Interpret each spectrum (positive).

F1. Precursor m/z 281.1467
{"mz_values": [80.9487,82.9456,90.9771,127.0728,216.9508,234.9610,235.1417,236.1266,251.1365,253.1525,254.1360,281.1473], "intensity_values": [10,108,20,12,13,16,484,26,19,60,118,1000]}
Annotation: Tentative composition C12H22N2NaO4+. Confidence 0.57. RT = 186 s.
Assigned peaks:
m/z 281.1473 C12H22N2NaO4+ (precursor)
m/z 254.1360 C11H21NNaO4+ loss of HCN
m/z 253.1525 C11H22N2NaO3+ loss of CO
m/z 236.1266 C11H19NNaO3+ loss of CH3NO
m/z 235.1417 C11H20N2NaO2+ loss of CH2O2

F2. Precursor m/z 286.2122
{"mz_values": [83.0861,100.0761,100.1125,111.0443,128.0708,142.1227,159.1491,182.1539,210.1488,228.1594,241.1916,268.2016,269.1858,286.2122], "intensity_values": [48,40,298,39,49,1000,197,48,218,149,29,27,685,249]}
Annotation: Ion C14H28N3O3+, likely [M+H]+ of C14H27N3O3; structure open. Confidence 0.85. RT = 193 s.
Assigned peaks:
m/z 286.2122 C14H28N3O3+ (precursor)
m/z 269.1858 C14H25N2O3+ loss of NH3
m/z 228.1594 C12H22NO3+ loss of C2H6N2
m/z 210.1488 C12H20NO2+ loss of C2H8N2O
m/z 182.1539 C11H20NO+
m/z 159.1491 C8H19N2O+
m/z 142.1227 C8H16NO+
m/z 128.0708 C6H10NO2+
m/z 100.1125 C6H14N+
m/z 100.0761 C5H10NO+
m/z 83.0861 C6H11+
Possible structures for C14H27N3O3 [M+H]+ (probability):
CC(=O)NCCCCCCNC(=O)CCCCC(N)=O (in silico) 0.19
none of these 0.81

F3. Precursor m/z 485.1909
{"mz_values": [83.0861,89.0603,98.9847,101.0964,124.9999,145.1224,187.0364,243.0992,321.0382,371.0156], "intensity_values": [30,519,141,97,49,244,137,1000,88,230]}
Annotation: Tentatively 2-(2-butoxyethoxy)ethyl dihydrogen phosphate, CCCCOCCOCCOP(=O)(O)O (C8H19O6P, [2M+H]+). Class: Organic phosphoric acids and derivatives. This ion alone may not settle the call. Confidence 0.56. RT = 199 s.
Assigned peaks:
m/z 243.0992 C8H20O6P+
m/z 187.0364 C4H12O6P+
m/z 145.1224 C8H17O2+
m/z 124.9999 C2H6O4P+
m/z 101.0964 C6H13O+
m/z 98.9847 H4O4P+
m/z 89.0603 C4H9O2+

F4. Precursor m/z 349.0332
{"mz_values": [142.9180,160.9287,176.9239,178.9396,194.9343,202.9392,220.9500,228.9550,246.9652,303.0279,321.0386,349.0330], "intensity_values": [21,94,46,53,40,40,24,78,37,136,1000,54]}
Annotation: Mass differences fit CO to 321.0386, CH2O2 to 303.0279. Formula: undetermined. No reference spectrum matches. RT = 199 s

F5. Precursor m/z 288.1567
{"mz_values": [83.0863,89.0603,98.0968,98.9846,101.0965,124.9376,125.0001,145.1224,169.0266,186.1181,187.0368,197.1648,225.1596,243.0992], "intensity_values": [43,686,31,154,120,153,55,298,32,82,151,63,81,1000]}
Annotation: Mass differences fit C2H7N to 243.0992. Low-mass fragments fit 145.1224 C8H17O2+, 101.0965 C6H13O+, 89.0603 C4H9O2+. Formula: undetermined. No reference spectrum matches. RT = 200 s

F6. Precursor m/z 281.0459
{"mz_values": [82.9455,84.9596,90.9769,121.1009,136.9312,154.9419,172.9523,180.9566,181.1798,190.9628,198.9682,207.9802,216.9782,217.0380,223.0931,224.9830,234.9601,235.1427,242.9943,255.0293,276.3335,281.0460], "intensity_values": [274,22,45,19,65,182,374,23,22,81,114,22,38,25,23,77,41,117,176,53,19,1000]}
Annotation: Reads as inorganic or metal-containing ion. Confidence 0.65. RT = 200 s

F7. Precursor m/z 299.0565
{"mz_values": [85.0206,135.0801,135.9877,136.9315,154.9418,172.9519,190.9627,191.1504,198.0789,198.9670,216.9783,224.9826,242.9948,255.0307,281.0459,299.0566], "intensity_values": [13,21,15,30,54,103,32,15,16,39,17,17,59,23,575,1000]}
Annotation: Mass differences fit H2O to 281.0459, C4H8 to 242.9948. Formula: undetermined. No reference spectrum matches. RT = 200 s

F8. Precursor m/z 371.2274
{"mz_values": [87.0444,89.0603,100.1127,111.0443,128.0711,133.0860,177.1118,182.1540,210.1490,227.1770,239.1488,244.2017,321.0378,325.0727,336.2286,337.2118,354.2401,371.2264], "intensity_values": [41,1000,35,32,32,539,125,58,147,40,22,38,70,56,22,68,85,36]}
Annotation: Tentatively Octaethylene glycol, OCCOCCOCCOCCOCCOCCOCCOCCO (C16H34O9, [M+H]+). This ion alone may not settle the call. Confidence 0.53. RT = 212 s.
Assigned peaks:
m/z 371.2264 C16H35O9+ (precursor)
m/z 177.1118 C8H17O4+
m/z 133.0860 C6H13O3+
m/z 89.0603 C4H9O2+
m/z 87.0444 C4H7O2+

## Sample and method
Source given for the study: environmental samples
Mass spectrometer: Q Exactive
Preparation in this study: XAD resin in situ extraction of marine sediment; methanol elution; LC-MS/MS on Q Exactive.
Sample: extract: XAD resin in situ extraction; material: marine sediment
Data set: LC-MS/MS of XAD in situ extraction of marine sediment
Tags: XAD resine, Marine sediment, LC-MS/MS
